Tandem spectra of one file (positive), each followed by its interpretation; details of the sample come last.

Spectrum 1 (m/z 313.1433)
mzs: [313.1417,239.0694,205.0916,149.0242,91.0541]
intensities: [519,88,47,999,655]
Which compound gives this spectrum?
Likely Benzyl butyl phthalate, CCCCOC(=O)c1ccccc1C(=O)OCc1ccccc1 or a close isomer (C19H20O4, [M+H]+). Likely class: Benzene and substituted derivatives. Elutes at 167 s.
Fragment ions: 91.0541: C7H7+ | 149.0242: C8H5O3+ | 239.0694: C15H11O3+ | 313.1417: C19H21O4+ (precursor)
Candidates for C19H20O4 [M+H]+, with the chance of each: Benzyl butyl phthalate, CCCCOC(=O)c1ccccc1C(=O)OCc1ccccc1: 0.45 | not listed: 0.55

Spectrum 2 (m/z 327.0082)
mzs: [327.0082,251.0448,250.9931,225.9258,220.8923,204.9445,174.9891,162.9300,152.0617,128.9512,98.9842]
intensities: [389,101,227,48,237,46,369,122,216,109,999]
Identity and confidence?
Tentative composition C9H19Cl3O4P+. Elutes at 168 s.

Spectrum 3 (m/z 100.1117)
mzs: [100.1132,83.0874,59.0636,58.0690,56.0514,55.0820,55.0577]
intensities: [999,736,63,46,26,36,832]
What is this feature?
Ion formula C6H14N+; adduct and structure open. This scan alone may not settle the call. Elutes at 169 s.

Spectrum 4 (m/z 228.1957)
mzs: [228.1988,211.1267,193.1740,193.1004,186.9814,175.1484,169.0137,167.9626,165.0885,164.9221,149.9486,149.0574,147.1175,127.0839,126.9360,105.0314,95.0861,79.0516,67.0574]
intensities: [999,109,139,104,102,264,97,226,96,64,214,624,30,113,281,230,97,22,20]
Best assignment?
Ion formula C13H26NO2+; adduct and structure open. This scan alone may not settle the call. Some main peaks are unassigned, so the spectrum may be mixed. Elutes at 175 s.

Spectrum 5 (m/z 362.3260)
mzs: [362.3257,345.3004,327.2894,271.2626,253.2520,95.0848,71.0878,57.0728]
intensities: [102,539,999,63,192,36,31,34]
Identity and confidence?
Likely the lipid MG 17:0 (C20H40O4, [M+NH4]+). Elutes at 185 s.
Fragment ions: 253.2520: C17H33O+ | 271.2626: C17H35O2+ | 327.2894: C20H39O3+ | 345.3004: C20H41O4+ | 362.3257: C20H44NO4+ (precursor)

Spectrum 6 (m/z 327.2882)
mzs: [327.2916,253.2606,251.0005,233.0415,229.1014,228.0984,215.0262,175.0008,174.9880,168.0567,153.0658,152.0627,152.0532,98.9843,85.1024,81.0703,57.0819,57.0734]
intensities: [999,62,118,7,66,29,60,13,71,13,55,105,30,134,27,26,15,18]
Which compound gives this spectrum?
Small ions: 85.1024 C6H13+, 81.0703 C6H9+. Formula: undetermined. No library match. Elutes at 189 s.

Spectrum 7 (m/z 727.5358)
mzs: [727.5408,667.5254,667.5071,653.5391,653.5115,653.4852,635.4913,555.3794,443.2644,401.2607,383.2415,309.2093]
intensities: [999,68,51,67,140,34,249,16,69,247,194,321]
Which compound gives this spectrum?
Mass differences fit C2H2O3 to 653.5391. Ranked ion formulas (unconfirmed): C40H76N2O7P+ (score 0.11, explains 100%). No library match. Elutes at 191 s.

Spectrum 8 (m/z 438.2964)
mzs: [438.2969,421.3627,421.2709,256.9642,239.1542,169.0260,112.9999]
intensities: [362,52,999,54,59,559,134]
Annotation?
Mass differences fit NH3 to 421.2709. Ranked ion formulas (unconfirmed): C21H45NO6P+ (score 0.28, explains 69%). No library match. Elutes at 193 s.

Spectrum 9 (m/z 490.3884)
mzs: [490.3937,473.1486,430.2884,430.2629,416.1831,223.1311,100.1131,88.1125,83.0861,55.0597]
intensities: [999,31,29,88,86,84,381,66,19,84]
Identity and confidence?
Tentative composition C30H52NO4+. This scan alone may not settle the call. Elutes at 194 s.
Fragment ions: 83.0861: C6H11+ | 88.1125: C5H14N+ | 100.1131: C6H14N+ | 223.1311: C13H19O3+ | 490.3937: C30H52NO4+ (precursor)

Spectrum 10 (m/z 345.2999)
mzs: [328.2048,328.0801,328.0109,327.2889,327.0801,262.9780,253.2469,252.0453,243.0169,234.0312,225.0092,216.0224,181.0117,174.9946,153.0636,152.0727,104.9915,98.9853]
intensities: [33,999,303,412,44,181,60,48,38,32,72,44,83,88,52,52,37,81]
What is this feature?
Tentative composition C20H41O4+. This scan alone may not settle the call. Some main peaks are unassigned, so the spectrum may be mixed. Elutes at 195 s.

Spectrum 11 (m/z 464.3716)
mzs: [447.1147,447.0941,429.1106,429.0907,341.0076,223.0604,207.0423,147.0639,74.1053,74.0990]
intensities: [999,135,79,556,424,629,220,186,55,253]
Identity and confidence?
Reads as siloxane background ion. This scan alone may not settle the call. Elutes at 201 s.

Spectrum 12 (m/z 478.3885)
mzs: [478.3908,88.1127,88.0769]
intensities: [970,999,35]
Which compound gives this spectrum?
Tentative composition C29H52NO4+. Elutes at 202 s.
Fragment ions: 88.1127: C5H14N+ | 478.3908: C29H52NO4+ (precursor)

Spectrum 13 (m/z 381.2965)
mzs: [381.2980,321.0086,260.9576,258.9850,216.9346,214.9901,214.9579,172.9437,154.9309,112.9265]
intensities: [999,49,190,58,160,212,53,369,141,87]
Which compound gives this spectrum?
Tentative composition C21H42NaO4+. This ion alone may not settle the call. Elutes at 208 s.

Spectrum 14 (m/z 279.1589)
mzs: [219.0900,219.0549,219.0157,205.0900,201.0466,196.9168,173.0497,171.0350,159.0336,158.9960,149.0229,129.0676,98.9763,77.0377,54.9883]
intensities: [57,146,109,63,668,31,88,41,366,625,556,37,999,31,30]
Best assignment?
Probably not a sample metabolite as such: calcium adduct ion, CaC10H27N2O4+. Possibly formed in the source. Elutes at 212 s.

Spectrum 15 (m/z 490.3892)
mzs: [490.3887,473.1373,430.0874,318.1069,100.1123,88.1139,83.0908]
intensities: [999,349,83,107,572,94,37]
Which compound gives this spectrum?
Ion C30H52NO4+, likely [M+H]+ of C30H51NO4; structure open. Likely class: Steroids and steroid derivatives. This scan alone may not settle the call. Elutes at 216 s.
Fragment ions: 88.1139: C5H14N+ | 100.1123: C6H14N+ | 490.3887: C30H52NO4+ (precursor)

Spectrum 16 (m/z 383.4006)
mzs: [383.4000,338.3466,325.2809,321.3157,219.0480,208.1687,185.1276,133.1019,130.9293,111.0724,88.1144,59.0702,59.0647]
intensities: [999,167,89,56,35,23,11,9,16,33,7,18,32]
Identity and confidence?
Tentative composition C24H51N2O+. This scan alone may not settle the call. Elutes at 268 s.

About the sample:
Method: positive ion mode
Run type: standard
Material: lipid standards
Project: Metabolomics Workbench ST000675 - GNPS - Effects of rosiglitazone treatment on lipid composition
Keywords: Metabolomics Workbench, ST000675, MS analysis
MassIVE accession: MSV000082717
